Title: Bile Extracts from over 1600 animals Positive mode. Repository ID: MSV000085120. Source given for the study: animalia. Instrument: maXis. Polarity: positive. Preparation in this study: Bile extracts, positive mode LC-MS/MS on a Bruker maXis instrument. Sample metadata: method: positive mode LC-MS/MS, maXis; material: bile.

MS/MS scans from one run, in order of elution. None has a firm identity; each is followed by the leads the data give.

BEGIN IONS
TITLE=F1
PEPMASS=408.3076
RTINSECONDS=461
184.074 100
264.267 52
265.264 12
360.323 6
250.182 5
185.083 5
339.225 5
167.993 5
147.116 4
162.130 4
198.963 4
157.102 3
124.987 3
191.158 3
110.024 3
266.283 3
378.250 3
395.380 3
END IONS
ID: Ranked ion formulas (unconfirmed): C24H42NO4+ (62% of fragment height). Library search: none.

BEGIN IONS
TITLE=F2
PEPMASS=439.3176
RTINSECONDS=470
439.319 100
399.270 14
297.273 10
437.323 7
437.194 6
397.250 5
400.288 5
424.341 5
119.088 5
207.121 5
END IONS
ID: Ion formula C27H44NaO3+; adduct and structure open. This ion alone may not settle the call.

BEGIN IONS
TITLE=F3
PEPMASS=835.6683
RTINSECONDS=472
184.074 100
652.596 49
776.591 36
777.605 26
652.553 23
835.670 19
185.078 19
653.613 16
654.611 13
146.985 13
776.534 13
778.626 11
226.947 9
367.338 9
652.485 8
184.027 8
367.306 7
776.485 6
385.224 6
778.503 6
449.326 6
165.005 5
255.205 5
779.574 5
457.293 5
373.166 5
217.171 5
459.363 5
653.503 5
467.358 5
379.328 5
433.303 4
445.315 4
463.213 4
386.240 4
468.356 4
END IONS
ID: Ion C49H92N2O6P+, likely [M+H-H2O]+ of C49H93N2O7P; structure open. Estimated probability 0.76.
Annotated peaks: 835.670 C49H92N2O6P+ precursor; 776.591 C46H83NO6P+ (C3H9N lost); 653.503 C37H70N2O5P+; 467.358 C23H52N2O5P+; 445.315 C23H46N2O4P+; 379.328 C23H43N2O2+; 367.338 C27H43+; 367.306 C18H44N2O3P+; 255.205 C14H27N2O2+; 165.005 C3H6N2O4P+; 146.985 C4H4O4P+

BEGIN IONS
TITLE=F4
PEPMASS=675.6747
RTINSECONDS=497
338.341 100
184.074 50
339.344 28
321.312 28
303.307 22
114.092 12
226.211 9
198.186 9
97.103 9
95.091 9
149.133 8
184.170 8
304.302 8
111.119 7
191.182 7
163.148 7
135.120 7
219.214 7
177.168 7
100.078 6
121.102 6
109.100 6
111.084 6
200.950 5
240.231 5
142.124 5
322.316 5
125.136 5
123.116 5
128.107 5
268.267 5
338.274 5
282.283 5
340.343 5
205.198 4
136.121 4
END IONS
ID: Possibly a dimer of the ion at 338.341. Ranked ion formulas (unconfirmed): C44H87N2O2+ (54% of fragment height). If C44H87N2O2+: fragment formulas: 338.341 C22H44NO+, 321.312 C22H41O+, 304.302 C21H38N+, 240.231 C15H30NO+, 198.186 C12H24NO+, 184.170 C11H22NO+, 163.148 C12H19+, 149.133 C11H17+, 142.124 C8H16NO+, 128.107 C7H14NO+, 123.116 C9H15+, 121.102 C9H13+, 114.092 C6H12NO+, 109.100 C8H13+. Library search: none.

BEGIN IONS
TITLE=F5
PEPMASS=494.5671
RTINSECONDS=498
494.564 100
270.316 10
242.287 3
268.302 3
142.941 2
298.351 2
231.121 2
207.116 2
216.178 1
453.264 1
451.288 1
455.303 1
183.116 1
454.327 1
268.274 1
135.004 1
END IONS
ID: [M]+ of C34H72N; a weak lead is Dihexadecyldimethylammonium, CCCCCCCCCCCCCCCC[N+](C)(C)CCCCCCCCCCCCCCCC or something close to it.

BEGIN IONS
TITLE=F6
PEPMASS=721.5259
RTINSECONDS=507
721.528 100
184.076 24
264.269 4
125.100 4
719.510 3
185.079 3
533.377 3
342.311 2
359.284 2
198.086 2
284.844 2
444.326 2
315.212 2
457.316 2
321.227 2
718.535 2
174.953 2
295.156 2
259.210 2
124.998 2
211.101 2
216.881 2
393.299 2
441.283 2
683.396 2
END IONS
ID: Ion C41H74N2O6P+, likely [M+H]+ of C41H73N2O6P; structure open. Estimated probability 0.72.
Annotated peaks: 721.528 C41H74N2O6P+ precursor; 533.377 C32H54O4P+; 457.316 C24H46N2O4P+; 441.283 C23H42N2O4P+; 315.212 C24H27+; 264.269 C18H34N+; 184.076 C12H10NO+; 174.953 C3N2O5P+

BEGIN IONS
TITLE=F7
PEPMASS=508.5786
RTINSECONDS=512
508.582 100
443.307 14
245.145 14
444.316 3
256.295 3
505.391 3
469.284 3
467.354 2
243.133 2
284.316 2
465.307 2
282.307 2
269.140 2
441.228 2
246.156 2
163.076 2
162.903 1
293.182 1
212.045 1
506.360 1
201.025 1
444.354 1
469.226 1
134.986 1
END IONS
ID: Ion formula C35H74N+; adduct and structure open. This scan alone may not settle the call.

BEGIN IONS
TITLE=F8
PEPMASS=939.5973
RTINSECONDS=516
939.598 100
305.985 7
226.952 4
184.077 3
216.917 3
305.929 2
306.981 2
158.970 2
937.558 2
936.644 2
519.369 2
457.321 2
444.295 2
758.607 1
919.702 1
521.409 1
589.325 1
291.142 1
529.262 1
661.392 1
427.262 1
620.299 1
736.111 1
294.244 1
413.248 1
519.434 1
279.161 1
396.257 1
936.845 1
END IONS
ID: Ion formula probably C49H89NaO13P+. This scan alone may not settle the call.

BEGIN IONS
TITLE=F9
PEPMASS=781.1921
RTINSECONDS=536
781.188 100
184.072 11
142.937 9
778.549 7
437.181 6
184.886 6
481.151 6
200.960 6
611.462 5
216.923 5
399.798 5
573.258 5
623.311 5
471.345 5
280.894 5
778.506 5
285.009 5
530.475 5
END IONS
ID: Likely siloxane background ion. This scan alone may not settle the call. Estimated probability 0.93.

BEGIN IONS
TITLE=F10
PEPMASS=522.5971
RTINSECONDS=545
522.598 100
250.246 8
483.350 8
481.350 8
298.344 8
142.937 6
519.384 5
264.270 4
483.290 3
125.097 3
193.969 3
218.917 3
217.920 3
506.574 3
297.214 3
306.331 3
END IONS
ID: Ion formula C36H76N+; adduct and structure open. This scan alone may not settle the call.

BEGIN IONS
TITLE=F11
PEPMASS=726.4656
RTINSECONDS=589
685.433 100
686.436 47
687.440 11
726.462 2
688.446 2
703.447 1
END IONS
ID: Ion formula C32H74NO12P2+; adduct and structure open. This ion alone may not settle the call.

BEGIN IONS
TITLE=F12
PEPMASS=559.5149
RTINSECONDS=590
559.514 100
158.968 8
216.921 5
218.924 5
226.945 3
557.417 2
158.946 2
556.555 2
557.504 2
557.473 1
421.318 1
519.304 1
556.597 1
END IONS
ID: Likely inorganic or metal-containing ion. This scan alone may not settle the call. Estimated probability 0.78.

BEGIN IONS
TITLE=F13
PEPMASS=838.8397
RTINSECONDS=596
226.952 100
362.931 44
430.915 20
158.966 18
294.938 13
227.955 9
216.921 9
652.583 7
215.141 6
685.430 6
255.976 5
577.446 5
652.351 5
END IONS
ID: Probably not a sample metabolite as such: salt cluster ion, C12H8O20F6Na11+. Estimated probability 0.89.

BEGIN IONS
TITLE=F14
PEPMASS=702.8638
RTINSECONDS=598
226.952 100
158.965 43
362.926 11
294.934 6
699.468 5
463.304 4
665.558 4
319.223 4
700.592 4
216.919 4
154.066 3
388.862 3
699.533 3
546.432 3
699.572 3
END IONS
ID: Probably not a sample metabolite as such: salt cluster ion, C10O10F15Na6+. Estimated probability 0.64.

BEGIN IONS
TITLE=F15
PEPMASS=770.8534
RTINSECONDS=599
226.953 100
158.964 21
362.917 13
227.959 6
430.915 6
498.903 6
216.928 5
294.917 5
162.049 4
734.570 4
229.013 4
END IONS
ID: Probably not a sample metabolite as such: salt cluster ion, C11H7O18F6Na10+. This scan alone may not settle the call. Estimated probability 0.88.

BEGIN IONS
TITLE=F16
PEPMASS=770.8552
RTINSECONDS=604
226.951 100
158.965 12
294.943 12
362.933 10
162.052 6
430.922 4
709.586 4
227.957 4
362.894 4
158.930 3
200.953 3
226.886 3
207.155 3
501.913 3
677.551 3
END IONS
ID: Probably not a sample metabolite as such: salt cluster ion, C11H7O18F6Na10+. Estimated probability 0.90.
